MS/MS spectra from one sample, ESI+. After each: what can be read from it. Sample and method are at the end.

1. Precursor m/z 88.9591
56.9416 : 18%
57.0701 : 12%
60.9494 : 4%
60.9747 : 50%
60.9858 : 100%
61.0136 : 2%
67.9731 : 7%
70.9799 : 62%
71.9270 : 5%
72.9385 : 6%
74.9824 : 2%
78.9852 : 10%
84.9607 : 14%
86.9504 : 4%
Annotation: Likely inorganic or metal-containing ion. Retention 1399 s.

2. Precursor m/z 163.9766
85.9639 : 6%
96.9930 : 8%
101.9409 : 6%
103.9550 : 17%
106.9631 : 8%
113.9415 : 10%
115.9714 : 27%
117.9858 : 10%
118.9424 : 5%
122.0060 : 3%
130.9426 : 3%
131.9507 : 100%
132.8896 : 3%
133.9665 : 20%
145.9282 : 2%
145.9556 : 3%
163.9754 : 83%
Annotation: Likely inorganic or metal-containing ion. A better scan would help confirm this. Retention 1399 s.

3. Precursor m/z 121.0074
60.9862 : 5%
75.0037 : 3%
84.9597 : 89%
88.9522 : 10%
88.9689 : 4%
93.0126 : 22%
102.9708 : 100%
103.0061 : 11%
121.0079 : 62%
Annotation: Likely inorganic or metal-containing ion. Retention 1399 s.

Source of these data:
Source: Mus musculus
Mass spectrometer: 6545 Q-TOF LC/MS
Latitude and longitude as deposited: 40.00 N, 83.02 W
Treatment: ARDS, engineered EVs (IL4)
Extract: chloroform-methanol-water (1:3:1)
Health: ARDS
Material: bronchoalveolar lavage fluid
Project: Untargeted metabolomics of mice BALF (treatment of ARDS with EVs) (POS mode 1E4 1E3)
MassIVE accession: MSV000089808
